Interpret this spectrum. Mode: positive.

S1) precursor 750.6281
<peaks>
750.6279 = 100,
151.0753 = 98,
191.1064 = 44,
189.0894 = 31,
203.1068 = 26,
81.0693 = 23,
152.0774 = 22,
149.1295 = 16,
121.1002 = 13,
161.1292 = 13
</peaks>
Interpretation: Unassigned. RT = 8.7 min

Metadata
Mass spectrometer: maXis
Study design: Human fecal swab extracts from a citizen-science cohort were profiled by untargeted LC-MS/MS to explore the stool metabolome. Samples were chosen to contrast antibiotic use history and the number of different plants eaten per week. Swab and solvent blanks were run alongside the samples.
Run type: blank
Study: AMG 500 09202016
